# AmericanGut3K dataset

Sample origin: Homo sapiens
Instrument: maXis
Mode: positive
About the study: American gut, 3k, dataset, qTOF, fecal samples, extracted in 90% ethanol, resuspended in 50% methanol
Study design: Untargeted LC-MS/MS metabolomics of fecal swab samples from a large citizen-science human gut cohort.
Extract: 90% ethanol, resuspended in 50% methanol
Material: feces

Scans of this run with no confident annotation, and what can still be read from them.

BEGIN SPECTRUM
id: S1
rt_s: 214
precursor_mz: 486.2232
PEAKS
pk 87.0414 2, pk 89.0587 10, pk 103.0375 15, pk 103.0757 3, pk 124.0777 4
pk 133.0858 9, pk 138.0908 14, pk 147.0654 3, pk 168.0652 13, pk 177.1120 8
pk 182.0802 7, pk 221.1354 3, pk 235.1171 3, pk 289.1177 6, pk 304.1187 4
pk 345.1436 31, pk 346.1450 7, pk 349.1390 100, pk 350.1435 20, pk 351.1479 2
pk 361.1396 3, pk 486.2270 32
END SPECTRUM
Likely formula C25H31N3O7 ([M+H]+, ion C25H32N3O7+). A better scan would help confirm this.
Peak formulas, by exact mass: 138.0908 C8H12NO+; 168.0652 C8H10NO3+; 182.0802 C9H12NO3+; 289.1177 C15H17N2O4+; 304.1187 C16H18NO5+; 345.1436 C18H21N2O5+; 349.1390 C17H21N2O6+; 486.2270 C25H32N3O7+ (precursor)

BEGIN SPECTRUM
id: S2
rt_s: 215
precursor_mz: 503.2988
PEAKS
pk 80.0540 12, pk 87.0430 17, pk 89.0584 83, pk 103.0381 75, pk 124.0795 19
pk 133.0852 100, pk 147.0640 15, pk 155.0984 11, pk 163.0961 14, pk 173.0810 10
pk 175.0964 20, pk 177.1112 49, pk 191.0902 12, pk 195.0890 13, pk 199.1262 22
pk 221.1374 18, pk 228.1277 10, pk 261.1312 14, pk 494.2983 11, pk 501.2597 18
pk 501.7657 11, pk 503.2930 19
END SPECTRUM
Fragments with one fitting formula: 103.0381 C4H7O3+, 87.0430 C4H7O2+. No confident formula. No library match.

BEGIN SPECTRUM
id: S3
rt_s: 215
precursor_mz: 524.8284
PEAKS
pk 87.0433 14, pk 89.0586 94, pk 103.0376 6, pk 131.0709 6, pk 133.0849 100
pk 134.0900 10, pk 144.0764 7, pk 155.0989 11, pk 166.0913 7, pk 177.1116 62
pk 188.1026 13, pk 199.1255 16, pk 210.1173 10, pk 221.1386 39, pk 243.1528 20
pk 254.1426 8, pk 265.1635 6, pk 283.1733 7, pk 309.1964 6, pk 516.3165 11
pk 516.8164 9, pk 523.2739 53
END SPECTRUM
Fragments with one fitting formula: 131.0709 C6H11O3+, 89.0586 C4H9O2+, 87.0433 C4H7O2+. Often a marker: 89.0586 (polyethylene glycol unit); isomers are possible. No confident formula. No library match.

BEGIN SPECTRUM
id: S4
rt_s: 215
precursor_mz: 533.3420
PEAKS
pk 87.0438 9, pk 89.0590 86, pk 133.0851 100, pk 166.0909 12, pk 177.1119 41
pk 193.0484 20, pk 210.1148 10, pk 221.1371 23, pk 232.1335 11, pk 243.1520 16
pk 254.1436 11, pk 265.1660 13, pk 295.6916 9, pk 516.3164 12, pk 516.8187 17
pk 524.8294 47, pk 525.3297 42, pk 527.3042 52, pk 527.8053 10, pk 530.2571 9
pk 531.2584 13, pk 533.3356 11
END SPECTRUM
Mass differences fit NH3 to 516.3164. Fragments with one fitting formula: 89.0590 C4H9O2+, 87.0438 C4H7O2+. Often a marker: 89.0590 (polyethylene glycol unit); isomers are possible. No confident formula. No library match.

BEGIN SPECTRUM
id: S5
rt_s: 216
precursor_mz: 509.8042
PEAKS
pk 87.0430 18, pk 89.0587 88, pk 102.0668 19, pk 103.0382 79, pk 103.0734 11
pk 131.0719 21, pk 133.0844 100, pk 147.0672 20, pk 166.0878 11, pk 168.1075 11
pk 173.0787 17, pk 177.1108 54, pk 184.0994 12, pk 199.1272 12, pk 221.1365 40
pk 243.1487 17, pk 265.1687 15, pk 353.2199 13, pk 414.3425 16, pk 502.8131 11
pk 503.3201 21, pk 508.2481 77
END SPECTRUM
Fragments with one fitting formula: 103.0382 C4H7O3+, 89.0587 C4H9O2+, 87.0430 C4H7O2+. Often a marker: 89.0587 (polyethylene glycol unit); isomers are possible. No confident formula. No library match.

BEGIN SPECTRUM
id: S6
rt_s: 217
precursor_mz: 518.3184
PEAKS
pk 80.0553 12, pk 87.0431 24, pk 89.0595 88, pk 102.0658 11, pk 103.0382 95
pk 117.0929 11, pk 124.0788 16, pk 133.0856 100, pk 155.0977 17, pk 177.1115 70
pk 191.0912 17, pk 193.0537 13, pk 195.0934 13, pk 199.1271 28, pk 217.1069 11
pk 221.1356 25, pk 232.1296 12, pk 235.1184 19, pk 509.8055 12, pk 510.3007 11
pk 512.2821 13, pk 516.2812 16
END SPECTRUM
Fragments with one fitting formula: 103.0382 C4H7O3+, 89.0595 C4H9O2+, 87.0431 C4H7O2+. Often a marker: 89.0595 (polyethylene glycol unit); isomers are possible. No confident formula. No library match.

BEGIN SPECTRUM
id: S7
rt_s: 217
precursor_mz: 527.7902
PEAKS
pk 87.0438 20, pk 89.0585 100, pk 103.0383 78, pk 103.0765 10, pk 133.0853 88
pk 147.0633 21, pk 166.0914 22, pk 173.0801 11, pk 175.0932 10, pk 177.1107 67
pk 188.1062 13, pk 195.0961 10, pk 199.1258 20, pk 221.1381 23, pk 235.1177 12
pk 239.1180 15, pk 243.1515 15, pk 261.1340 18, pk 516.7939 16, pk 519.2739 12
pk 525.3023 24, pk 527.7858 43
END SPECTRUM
Fragments with one fitting formula: 103.0383 C4H7O3+, 89.0585 C4H9O2+, 87.0438 C4H7O2+. Often a marker: 89.0585 (polyethylene glycol unit); isomers are possible. No confident formula. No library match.

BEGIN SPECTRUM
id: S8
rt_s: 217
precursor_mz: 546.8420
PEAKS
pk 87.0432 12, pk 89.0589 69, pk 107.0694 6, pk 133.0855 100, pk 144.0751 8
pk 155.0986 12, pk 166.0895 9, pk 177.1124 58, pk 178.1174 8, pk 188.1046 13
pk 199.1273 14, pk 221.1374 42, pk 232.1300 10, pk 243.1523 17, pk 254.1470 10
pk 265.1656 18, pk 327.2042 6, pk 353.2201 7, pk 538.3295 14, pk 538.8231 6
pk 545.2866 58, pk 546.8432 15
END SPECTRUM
Fragments with one fitting formula: 107.0694 C4H11O3+, 89.0589 C4H9O2+, 87.0432 C4H7O2+. Often a marker: 89.0589 (polyethylene glycol unit); isomers are possible. No confident formula. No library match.
